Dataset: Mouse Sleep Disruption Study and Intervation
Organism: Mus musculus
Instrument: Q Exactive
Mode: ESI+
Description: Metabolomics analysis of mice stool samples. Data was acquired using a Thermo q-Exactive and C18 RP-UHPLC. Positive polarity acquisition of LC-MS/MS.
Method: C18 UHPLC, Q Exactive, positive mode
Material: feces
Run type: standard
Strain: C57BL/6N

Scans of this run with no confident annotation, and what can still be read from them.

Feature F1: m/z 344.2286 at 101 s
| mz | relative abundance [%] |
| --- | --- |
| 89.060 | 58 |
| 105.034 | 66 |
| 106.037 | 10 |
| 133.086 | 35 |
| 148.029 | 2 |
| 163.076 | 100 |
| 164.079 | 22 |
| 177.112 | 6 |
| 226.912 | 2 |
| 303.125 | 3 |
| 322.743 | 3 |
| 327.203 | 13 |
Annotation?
Likely heptaethylene glycol, OCCOCCOCCOCCOCCOCCOCCO (C14H30O8, [M+NH4]+). Likely class: Organooxygen compounds.
Fragment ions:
327.203: C14H31O8+ (NH3 lost)
177.112: C8H17O4+ (piece *CCOCCOCCOCCO)
163.076: C10H11O2+ (C4H23NO6 lost)
133.086: C6H13O3+ (piece *CCOCCOCCO)
105.034: C7H5O+
89.060: C4H9O2+ (piece *CCOCCO)
Structure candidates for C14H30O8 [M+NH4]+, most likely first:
0.89 heptaethylene glycol, OCCOCCOCCOCCOCCOCCOCCO
0.11 none of these

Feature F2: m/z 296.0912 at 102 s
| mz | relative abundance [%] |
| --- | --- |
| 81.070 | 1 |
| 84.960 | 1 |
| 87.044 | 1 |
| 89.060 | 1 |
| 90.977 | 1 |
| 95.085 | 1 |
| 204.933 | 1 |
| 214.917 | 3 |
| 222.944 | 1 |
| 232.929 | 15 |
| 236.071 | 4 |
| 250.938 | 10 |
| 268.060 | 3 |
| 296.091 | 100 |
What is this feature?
Reads as inorganic or metal-containing ion.

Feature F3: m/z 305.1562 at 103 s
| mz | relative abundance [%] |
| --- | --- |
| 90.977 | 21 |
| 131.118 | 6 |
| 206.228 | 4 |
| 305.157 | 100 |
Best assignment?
The ion is C12H26NaO7+. Another ion of the same compound would help confirm this.

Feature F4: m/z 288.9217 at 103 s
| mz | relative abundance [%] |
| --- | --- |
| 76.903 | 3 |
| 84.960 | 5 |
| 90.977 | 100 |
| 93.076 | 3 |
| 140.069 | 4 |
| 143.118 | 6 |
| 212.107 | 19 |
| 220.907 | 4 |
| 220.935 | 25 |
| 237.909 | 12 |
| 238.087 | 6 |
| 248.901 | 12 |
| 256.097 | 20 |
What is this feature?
Reads as inorganic or metal-containing ion.

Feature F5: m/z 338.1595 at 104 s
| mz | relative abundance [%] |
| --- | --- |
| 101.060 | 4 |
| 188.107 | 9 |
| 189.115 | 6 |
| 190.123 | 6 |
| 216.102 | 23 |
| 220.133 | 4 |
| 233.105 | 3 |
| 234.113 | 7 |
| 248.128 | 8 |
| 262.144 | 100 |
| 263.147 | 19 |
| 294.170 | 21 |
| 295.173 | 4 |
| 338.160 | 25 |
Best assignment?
Best ion formula, uncertain: C17H24NO6+.
Fragment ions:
338.160: precursor
294.170: C16H24NO4+ (CO2 lost)
262.144: C15H20NO3+ (C2H4O3 lost)
248.128: C14H18NO3+ (C3H6O3 lost)
234.113: C13H16NO3+ (C4H8O3 lost)
216.102: C13H14NO2+ (C4H10O4 lost)
190.123: C12H16NO+ (C5H8O5 lost)
188.107: C12H14NO+ (C5H10O5 lost)
101.060: C5H9O2+

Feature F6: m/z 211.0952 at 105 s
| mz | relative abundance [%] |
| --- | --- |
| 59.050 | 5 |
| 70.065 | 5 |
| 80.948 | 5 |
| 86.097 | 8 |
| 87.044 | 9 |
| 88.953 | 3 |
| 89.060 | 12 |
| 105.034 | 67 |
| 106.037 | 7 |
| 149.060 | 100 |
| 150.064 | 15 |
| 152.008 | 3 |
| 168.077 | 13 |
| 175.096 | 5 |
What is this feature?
Likely 2-(2-Hydroxyethoxy)ethyl benzoate, O=C(OCCOCCO)c1ccccc1 (C11H14O4, [M+H]+). Likely class: Benzene and substituted derivatives.
Fragment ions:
149.060: C9H9O2+ (piece *CCOC(=O)c1ccccc1)
105.034: C7H5O+ benzoyl
89.060: C4H9O2+ (piece *CCOCCO)
87.044: C4H7O2+ (C7H8O2 lost)
59.050: C3H7O+ (C8H8O3 lost)
Structure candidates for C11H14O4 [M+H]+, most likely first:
0.71 2-(2-Hydroxyethoxy)ethyl benzoate, O=C(OCCOCCO)c1ccccc1
0.29 none of these

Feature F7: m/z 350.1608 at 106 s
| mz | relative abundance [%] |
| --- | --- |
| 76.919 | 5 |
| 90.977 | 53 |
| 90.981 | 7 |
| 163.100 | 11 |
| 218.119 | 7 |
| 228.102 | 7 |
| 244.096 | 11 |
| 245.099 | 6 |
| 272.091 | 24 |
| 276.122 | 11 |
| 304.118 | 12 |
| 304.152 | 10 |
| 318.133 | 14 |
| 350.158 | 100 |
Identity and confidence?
Likely formula C18H23NO6 ([M+H]+, ion C18H24NO6+).
Fragment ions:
350.158: precursor
318.133: C17H20NO5+ (CH4O lost)
304.118: C16H18NO5+ (C2H6O lost)
276.122: C15H18NO4+ (C3H6O2 lost)
272.091: C15H14NO4+ (C3H10O2 lost)
244.096: C14H14NO3+ (C4H10O3 lost)
228.102: C14H14NO2+ (C4H10O4 lost)
218.119: C13H16NO2+ (C5H8O4 lost)
163.100: C10H13NO+•
Structure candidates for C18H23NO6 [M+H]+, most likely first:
0.28 CCOC(=O)C1(C#N)C(c2ccccc2)C(OC)(OC)C1(OC)OC
0.72 none of these

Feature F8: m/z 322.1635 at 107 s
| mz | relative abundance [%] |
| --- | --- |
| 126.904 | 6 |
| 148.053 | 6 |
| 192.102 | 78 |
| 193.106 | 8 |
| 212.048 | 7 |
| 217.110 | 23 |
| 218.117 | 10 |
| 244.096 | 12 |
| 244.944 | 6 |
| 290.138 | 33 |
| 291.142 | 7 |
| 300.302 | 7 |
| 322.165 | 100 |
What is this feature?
Best ion formula, uncertain: C17H24NO5+.
Fragment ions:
322.165: precursor
290.138: C16H20NO4+ (CH4O lost)
244.096: C14H14NO3+ (C3H10O2 lost)
217.110: C13H15NO2+•
192.102: C11H14NO2+ (C6H10O3 lost)

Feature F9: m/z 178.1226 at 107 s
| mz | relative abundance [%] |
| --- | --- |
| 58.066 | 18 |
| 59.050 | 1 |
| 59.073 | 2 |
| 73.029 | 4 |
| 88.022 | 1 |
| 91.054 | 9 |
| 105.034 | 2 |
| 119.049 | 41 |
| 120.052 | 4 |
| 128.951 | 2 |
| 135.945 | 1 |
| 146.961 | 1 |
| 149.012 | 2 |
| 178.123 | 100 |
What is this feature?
Likely trimethyl(phenacyl)azanium, C[N+](C)(C)CC(=O)c1ccccc1 (C11H16NO, [M]+).
Fragment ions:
178.123: precursor
119.049: C8H7O+ (piece *CC(=O)c1ccccc1)
91.054: C7H7+ (C4H9NO lost)
58.066: C3H8N+ dimethyliminium
Structure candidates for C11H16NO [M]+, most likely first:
0.76 trimethyl(phenacyl)azanium, C[N+](C)(C)CC(=O)c1ccccc1
0.24 none of these

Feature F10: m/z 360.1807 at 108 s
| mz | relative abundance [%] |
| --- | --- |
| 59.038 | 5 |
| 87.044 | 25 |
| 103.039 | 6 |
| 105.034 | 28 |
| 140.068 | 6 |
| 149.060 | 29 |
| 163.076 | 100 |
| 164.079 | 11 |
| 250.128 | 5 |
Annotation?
[M+NH4]+ of C20H22O5; best candidate, uncertain: Di(propylene glycol) dibenzoate, CC(COCC(C)OC(=O)c1ccccc1)OC(=O)c1ccccc1. Likely class: Benzene and substituted derivatives.
Fragment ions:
163.076: C10H11O2+ (C10H15NO3 lost)
149.060: C9H9O2+
105.034: C7H5O+
103.039: C4H7O3+
87.044: C4H7O2+
Structure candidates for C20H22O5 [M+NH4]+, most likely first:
0.60 Di(propylene glycol) dibenzoate, CC(COCC(C)OC(=O)c1ccccc1)OC(=O)c1ccccc1
0.14 2-(2-benzoyloxypropoxy)propyl benzoate, CC(COC(=O)c1ccccc1)OCC(C)OC(=O)c1ccccc1
0.06 2-(1-benzoyloxypropan-2-yloxy)propyl benzoate, CC(COC(=O)c1ccccc1)OC(C)COC(=O)c1ccccc1
0.04 3-(3-benzoyloxypropoxy)propyl benzoate, O=C(OCCCOCCCOC(=O)c1ccccc1)c1ccccc1
0.16 none of these

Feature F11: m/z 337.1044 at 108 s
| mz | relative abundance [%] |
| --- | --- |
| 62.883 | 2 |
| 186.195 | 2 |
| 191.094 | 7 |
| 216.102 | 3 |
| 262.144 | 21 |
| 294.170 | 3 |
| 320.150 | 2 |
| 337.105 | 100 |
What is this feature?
The ion is C18H18NaO5+. Another ion of the same compound would help confirm this.

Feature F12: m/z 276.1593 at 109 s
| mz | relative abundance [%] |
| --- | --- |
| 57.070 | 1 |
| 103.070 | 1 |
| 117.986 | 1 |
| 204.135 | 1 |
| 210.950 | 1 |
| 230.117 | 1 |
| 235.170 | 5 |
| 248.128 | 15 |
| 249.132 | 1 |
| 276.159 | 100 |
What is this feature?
Best ion formula, uncertain: C16H22NO3+.
Fragment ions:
276.159: precursor
248.128: C14H18NO3+ (C2H4 lost)
230.117: C14H16NO2+ (C2H6O lost)
57.070: C4H9+

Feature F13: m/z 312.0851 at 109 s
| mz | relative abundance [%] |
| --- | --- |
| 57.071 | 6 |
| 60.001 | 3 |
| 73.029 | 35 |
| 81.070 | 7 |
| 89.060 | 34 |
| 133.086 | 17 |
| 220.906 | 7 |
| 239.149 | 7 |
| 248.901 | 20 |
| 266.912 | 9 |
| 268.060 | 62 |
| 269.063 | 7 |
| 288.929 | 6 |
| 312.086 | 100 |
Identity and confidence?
By mass alone: 133.086 C6H13O3+, 89.060 C4H9O2+, 81.070 C6H9+, 73.029 C3H5O2+, 57.071 C4H9+. Often a marker: 133.086 (polyethylene glycol unit), 89.060 (polyethylene glycol unit); isomers are possible. Tentative formulas, best first: C17H14NO5+, score 0.20. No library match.

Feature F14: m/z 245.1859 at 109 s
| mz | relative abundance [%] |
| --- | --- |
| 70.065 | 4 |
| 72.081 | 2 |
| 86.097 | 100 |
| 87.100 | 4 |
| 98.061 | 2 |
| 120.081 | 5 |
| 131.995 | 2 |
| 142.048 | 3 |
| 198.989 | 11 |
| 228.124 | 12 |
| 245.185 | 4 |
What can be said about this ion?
Tentatively H-Leu-Ile-OH, CCC(C)C(NC(=O)C(N)CC(C)C)C(=O)O or a related isomer (C12H24N2O3, [M+H]+). Likely class: Carboxylic acids and derivatives.
Fragment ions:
245.185: precursor
120.081: C8H10N+ (C4H15NO3 lost)
86.097: C5H12N+ (C7H13NO3 lost)
70.065: C4H8N+ (C8H17NO3 lost)

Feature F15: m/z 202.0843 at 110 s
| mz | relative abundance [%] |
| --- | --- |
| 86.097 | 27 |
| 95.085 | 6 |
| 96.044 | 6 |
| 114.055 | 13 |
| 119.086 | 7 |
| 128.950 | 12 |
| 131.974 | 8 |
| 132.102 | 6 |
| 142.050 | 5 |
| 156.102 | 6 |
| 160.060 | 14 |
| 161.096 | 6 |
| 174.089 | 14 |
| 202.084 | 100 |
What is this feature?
Mass differences fit CO to 174.089. By mass alone: 119.086 C9H11+, 114.055 C5H8NO2+, 95.085 C7H11+. Formula: undetermined. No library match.

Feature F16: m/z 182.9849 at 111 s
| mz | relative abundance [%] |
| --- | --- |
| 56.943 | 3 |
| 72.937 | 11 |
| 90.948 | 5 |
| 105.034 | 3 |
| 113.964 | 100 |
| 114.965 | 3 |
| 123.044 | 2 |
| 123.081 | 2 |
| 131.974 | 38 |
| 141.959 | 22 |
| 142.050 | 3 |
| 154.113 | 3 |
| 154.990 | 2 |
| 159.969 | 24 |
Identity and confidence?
Reads as inorganic or metal-containing ion.

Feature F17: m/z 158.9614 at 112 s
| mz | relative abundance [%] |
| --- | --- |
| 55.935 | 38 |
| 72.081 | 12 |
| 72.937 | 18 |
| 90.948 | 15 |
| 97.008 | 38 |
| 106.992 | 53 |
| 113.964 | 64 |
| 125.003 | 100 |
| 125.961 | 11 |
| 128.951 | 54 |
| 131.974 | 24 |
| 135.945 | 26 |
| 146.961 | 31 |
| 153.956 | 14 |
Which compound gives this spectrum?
Reads as inorganic or metal-containing ion.

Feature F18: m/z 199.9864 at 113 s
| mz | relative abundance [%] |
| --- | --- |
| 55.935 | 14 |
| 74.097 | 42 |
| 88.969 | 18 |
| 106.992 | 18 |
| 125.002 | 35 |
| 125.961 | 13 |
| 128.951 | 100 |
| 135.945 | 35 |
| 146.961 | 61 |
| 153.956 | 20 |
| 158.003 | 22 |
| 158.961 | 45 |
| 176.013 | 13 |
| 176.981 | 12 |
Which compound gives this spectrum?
Likely iron adduct ion: FeC5H8N2O3+.

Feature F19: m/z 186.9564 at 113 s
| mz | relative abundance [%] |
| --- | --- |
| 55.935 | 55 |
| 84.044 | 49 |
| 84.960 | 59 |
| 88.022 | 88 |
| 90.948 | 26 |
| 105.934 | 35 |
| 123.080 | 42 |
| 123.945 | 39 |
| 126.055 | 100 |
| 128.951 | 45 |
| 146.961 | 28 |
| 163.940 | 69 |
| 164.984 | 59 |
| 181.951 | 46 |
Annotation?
Reads as inorganic or metal-containing ion.

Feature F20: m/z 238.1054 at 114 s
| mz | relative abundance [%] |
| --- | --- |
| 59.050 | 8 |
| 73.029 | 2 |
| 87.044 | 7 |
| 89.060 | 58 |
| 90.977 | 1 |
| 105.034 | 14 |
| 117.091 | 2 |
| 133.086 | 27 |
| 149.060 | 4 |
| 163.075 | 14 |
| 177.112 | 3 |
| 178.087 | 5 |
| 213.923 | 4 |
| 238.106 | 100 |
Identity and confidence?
Likely formula C10H17NO4 ([M+Na]+, ion C10H17NNaO4+). Another ion of the same compound would help confirm this.
Fragment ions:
238.106: precursor
178.087: C10H12NO2+ (H5NaO2 lost)
163.075: C10H11O2+ (H6NNaO2 lost)
149.060: C9H9O2+ (CH8NNaO2 lost)
133.086: C6H13O3+ (C4H4NNaO lost)
105.034: C7H5O+ (C3H12NNaO3 lost)
89.060: C4H9O2+ (C6H8NNaO2 lost)
87.044: C4H7O2+ (C6H10NNaO2 lost)
59.050: C3H7O+ (C7H10NNaO3 lost)

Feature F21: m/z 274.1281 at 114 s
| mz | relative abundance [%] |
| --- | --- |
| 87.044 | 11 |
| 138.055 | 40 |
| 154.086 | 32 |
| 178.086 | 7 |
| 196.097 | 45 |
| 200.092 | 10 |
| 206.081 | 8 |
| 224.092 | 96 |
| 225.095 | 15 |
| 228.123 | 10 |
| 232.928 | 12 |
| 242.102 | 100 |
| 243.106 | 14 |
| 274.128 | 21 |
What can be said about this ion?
Likely formula C12H19NO6 ([M+H]+, ion C12H20NO6+). Likely class: Carboxylic acids and derivatives.
Fragment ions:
274.128: precursor
242.102: C11H16NO5+ (CH4O lost)
228.123: C11H18NO4+ (CH2O2 lost)
224.092: C11H14NO4+ (CH6O2 lost)
206.081: C11H12NO3+ (CH8O3 lost)
200.092: C9H14NO4+ (C3H6O2 lost)
196.097: C10H14NO3+ (C2H6O3 lost)
178.086: C10H12NO2+ (C2H8O4 lost)
154.086: C8H12NO2+ (C4H8O4 lost)
138.055: C7H8NO2+ (C5H12O4 lost)
87.044: C4H7O2+ (C8H13NO4 lost)

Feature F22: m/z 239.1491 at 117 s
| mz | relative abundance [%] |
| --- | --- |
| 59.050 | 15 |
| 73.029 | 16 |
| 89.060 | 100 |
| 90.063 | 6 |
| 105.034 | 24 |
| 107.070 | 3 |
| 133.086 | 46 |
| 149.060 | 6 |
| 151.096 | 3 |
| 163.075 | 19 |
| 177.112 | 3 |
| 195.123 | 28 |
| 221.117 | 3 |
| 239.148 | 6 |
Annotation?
Likely pentaethylene glycol, OCCOCCOCCOCCOCCO (C10H22O6, [M+H]+). Likely class: Organooxygen compounds.
Fragment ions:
239.148: precursor
195.123: C8H19O5+ (C2H4O lost)
133.086: C6H13O3+ (piece *CCOCCOCCO)
105.034: C7H5O+ (C3H18O5 lost)
89.060: C4H9O2+ (piece *CCOCCO)
73.029: C3H5O2+ (C7H18O4 lost)
59.050: C3H7O+ (C7H16O5 lost)
Structure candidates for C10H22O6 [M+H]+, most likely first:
0.71 pentaethylene glycol, OCCOCCOCCOCCOCCO
0.29 none of these

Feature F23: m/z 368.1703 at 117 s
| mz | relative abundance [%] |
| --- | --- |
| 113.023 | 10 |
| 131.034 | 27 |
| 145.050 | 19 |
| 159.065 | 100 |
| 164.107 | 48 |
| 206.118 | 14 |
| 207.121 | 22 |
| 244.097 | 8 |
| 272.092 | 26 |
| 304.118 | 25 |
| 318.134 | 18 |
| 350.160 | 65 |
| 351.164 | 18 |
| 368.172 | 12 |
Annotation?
Likely formula C18H25NO7 ([M+H]+, ion C18H26NO7+).
Fragment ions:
368.172: precursor
350.160: C18H24NO6+ (H2O lost)
318.134: C17H20NO5+ (CH6O2 lost)
304.118: C16H18NO5+ (C2H8O2 lost)
272.092: C15H14NO4+ (C3H12O3 lost)
206.118: C12H16NO2+ (C6H10O5 lost)
164.107: C10H14NO+
159.065: C7H11O4+
145.050: C6H9O4+
131.034: C5H7O4+
113.023: C5H5O3+

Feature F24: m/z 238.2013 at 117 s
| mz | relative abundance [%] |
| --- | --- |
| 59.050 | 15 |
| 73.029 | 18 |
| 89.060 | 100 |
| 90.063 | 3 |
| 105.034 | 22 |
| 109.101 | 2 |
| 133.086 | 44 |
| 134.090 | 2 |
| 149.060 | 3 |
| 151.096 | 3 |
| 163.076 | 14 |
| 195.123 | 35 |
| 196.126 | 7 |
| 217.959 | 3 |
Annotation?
Best ion formula, uncertain: C11H28NO4+. The call may need more than this one scan.
Fragment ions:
89.060: C4H9O2+ (C7H19NO2 lost)
73.029: C3H5O2+ (C8H23NO2 lost)
59.050: C3H7O+ (C8H21NO3 lost)

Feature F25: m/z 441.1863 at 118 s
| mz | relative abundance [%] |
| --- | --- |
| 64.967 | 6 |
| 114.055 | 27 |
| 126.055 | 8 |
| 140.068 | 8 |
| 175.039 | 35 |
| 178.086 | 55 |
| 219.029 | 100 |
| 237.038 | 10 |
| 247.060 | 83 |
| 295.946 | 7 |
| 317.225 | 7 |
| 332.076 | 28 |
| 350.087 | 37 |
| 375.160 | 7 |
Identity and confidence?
By mass alone: 114.055 C5H8NO2+. Formula: undetermined. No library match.

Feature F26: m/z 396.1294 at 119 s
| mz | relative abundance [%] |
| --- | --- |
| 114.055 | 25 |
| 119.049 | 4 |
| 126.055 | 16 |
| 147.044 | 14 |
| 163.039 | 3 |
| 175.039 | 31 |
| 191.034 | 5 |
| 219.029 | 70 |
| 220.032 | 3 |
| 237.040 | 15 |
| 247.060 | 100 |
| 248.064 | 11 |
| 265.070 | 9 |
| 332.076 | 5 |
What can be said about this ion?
Best ion formula, uncertain: C18H22NO9+. Another ion of the same compound would help confirm this.
Fragment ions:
332.076: C16H14NO7+ (C2H8O2 lost)
265.070: C13H13O6+ (C5H9NO3 lost)
247.060: C13H11O5+ (C5H11NO4 lost)
237.040: C11H9O6+ (C7H13NO3 lost)
219.029: C11H7O5+ (C7H15NO4 lost)
191.034: C10H7O4+
175.039: C10H7O3+
147.044: C9H7O2+
126.055: C6H8NO2+
114.055: C5H8NO2+

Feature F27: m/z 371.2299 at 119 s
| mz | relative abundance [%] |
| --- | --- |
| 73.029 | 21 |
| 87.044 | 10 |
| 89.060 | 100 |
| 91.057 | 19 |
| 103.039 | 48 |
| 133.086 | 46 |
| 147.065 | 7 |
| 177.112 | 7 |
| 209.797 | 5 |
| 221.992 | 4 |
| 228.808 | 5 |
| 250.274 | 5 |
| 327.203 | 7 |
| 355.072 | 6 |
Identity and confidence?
Likely Octaethylene glycol, OCCOCCOCCOCCOCCOCCOCCOCCO (C16H34O9, [M+H]+). Likely class: Organooxygen compounds.
Fragment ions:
327.203: C14H31O8+ (C2H4O lost)
177.112: C8H17O4+ (piece *CCOCCOCCOCCO)
147.065: C6H11O4+
133.086: C6H13O3+ (piece *CCOCCOCCO)
103.039: C4H7O3+
89.060: C4H9O2+ (piece *CCOCCO)
87.044: C4H7O2+
73.029: C3H5O2+
Structure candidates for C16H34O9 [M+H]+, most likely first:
0.85 Octaethylene glycol, OCCOCCOCCOCCOCCOCCOCCOCCO
0.15 none of these

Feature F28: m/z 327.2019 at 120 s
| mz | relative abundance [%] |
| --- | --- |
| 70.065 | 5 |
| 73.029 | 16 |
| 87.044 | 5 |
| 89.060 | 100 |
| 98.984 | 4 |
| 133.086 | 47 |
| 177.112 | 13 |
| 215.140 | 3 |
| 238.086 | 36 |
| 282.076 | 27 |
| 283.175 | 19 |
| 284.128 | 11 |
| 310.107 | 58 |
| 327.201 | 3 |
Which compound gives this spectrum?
Likely heptaethylene glycol, OCCOCCOCCOCCOCCOCCOCCO (C14H30O8, [M+H]+). Likely class: Organooxygen compounds. A better scan would help confirm this.
Fragment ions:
327.201: precursor
283.175: C12H27O7+ (C2H4O lost)
177.112: C8H17O4+ (piece *CCOCCOCCOCCO)
133.086: C6H13O3+ (piece *CCOCCOCCO)
89.060: C4H9O2+ (piece *CCOCCO)
87.044: C4H7O2+
73.029: C3H5O2+
Structure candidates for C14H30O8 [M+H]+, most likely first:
0.88 heptaethylene glycol, OCCOCCOCCOCCOCCOCCOCCO
0.12 none of these

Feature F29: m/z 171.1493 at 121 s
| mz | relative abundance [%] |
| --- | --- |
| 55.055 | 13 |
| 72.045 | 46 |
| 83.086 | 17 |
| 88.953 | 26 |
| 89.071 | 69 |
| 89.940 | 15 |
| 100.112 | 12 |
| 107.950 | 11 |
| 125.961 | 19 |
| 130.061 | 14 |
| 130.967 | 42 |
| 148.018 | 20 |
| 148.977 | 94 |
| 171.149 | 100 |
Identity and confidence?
Best ion formula, uncertain: C9H19N2O+. Much of the strong signal is not assigned to this ion.
